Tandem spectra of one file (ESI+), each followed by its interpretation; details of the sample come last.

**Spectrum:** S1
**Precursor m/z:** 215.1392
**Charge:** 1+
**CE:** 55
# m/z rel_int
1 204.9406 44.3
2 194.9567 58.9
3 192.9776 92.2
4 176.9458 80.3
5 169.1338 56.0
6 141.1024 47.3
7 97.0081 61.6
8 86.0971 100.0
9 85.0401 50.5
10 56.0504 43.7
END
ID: Best ion formula, uncertain: C10H19N2O3+. Much of the strong signal is not assigned to this ion. Retention 2.3 min.

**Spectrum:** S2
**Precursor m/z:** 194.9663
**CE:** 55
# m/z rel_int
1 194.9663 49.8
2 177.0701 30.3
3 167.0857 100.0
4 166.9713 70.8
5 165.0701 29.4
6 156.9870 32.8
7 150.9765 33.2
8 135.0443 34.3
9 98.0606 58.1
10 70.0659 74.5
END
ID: Losses from the precursor: CO to 166.9713, CO2 to 150.9765. The spectrum may be mixed. Retention 2.3 min.

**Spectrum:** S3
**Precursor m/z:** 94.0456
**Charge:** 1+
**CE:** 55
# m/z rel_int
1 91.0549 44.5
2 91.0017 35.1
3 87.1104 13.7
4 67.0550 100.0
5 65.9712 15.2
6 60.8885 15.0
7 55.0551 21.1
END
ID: Unassigned. Retention 2.4 min.

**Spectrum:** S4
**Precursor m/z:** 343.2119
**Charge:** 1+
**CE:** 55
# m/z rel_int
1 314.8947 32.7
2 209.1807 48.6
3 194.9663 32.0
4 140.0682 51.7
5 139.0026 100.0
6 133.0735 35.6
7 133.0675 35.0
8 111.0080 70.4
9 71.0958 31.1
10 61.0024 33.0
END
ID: Best ion formula, uncertain: C18H31O6+. Much of the strong signal is not assigned to this ion. Retention 2.4 min.

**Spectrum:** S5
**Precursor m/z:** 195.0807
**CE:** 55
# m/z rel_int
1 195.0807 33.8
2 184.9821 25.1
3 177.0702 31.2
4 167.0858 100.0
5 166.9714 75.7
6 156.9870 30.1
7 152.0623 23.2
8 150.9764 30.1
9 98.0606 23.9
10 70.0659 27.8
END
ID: Losses from the precursor: H2O to 177.0702, CO to 167.0858. Low-mass fragments fit 70.0659 C4H8N+. The spectrum may be mixed. Retention 2.5 min.

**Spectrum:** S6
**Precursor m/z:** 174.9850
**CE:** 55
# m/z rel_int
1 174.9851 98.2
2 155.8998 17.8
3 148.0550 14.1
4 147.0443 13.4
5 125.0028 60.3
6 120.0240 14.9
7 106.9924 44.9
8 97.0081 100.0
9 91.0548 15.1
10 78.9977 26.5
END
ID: No annotation. Retention 2.7 min.

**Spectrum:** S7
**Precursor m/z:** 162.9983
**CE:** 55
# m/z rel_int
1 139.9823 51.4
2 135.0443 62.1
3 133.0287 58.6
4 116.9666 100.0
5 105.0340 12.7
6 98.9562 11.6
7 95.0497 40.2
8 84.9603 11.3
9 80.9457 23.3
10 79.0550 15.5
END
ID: No confident match or formula. The spectrum may be mixed. Retention 3.0 min.

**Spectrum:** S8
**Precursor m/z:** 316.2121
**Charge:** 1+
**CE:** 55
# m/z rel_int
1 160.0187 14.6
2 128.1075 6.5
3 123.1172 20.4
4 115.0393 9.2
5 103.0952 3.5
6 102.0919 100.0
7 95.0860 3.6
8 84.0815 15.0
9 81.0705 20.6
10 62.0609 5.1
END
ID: Ion C16H30NO5+, likely [M+H]+ of C16H29NO5; structure open. Confidence 0.83. Retention 3.0 min.
Fragment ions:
- 128.1075: C7H14NO+
- 123.1172: C9H15+
- 115.0393: C5H7O3+
- 102.0919: C5H12NO+
- 84.0815: C5H10N+
- 81.0705: C6H9+
- 62.0609: C2H8NO+

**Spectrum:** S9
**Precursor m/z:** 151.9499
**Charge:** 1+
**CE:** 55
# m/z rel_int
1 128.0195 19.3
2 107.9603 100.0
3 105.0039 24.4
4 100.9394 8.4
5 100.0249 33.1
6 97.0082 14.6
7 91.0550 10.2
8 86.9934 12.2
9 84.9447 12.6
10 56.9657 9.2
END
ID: Losses from the precursor: CO2 to 107.9603. Retention 3.1 min.

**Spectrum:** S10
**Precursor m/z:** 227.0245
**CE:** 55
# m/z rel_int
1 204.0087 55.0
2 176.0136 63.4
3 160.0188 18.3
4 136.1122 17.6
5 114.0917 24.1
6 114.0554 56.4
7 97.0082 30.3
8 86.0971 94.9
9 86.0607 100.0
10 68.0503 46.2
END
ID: Low-mass fragments fit 68.0503 C4H6N+. The spectrum may be mixed. Retention 3.1 min.

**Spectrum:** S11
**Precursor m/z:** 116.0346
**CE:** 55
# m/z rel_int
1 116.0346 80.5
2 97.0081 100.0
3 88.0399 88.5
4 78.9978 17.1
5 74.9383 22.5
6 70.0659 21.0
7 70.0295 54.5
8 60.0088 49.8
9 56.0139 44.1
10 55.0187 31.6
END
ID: Ion C4H6NO3+, likely [M+H]+ of C4H5NO3; structure open. Confidence 0.83. Retention 3.2 min.
Chance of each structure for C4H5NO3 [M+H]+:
- N-Hydroxysuccinimide, O=C1CCC(=O)N1O, p=27%
- something else, p=73%
Fragment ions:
- 116.0346: C4H6NO3+ (precursor)
- 88.0399: C3H6NO2+ (loss of CO)
- 70.0295: C3H4NO+ (loss of CH2O2)
- 60.0088: CH2NO2+ (loss of C3H4O)
- 56.0139: C2H2NO+ (loss of C2H4O2)
- 55.0187: C3H3O+ (loss of CH3NO2)

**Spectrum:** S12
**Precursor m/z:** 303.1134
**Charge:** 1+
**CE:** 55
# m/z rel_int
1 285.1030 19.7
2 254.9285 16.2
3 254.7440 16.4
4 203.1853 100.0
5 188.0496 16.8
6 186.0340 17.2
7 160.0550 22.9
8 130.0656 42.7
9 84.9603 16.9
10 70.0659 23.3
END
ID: Losses from the precursor: H2O to 285.1030. Low-mass fragments fit 130.0656 C9H8N+, 70.0659 C4H8N+. Retention 3.3 min.

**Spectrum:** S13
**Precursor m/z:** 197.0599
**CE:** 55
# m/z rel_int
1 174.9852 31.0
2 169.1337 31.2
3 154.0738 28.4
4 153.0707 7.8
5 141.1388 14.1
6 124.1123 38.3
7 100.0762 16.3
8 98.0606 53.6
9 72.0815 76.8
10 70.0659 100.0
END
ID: Low-mass fragments fit 100.0762 C5H10NO+, 72.0815 C4H10N+, 70.0659 C4H8N+. The spectrum may be mixed. Retention 3.4 min.

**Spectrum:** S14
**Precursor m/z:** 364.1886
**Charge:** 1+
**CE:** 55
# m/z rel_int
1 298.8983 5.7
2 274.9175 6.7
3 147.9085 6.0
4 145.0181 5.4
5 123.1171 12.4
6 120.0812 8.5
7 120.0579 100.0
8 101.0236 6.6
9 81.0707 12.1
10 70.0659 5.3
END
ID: Best ion formula, uncertain: C17H31ClNO5+. Confidence 0.69. Retention 3.4 min.
Chance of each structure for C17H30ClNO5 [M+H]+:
- CC1(C)CC(OC(=O)CCC(=O)OCCO)CC(C)(C)N1CCCl (in silico), p=20%
- something else, p=80%
Fragment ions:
- 123.1171: C9H15+
- 120.0812: C8H10N+
- 120.0579: C5H11ClN+
- 101.0236: C4H5O3+
- 81.0707: C6H9+
- 70.0659: C4H8N+

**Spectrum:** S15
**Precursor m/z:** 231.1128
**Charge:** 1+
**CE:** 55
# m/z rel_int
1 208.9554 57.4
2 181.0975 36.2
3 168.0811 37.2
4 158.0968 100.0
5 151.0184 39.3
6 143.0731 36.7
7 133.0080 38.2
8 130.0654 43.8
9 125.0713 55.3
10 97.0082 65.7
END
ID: Best ion formula, uncertain: C13H15N2O2+. The call may need more than this one scan. Retention 3.6 min.

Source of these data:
Organism or sample type: Bacteroides fragilis
Instrument: Thermo Q-Exactive HF
Method: Fmoc-derivatization-LC-HRMS
Material: microbial cells
Time: 24 h
Treatment: 13C-labelled inulin tracer
Strain: ATCC 25285
Study: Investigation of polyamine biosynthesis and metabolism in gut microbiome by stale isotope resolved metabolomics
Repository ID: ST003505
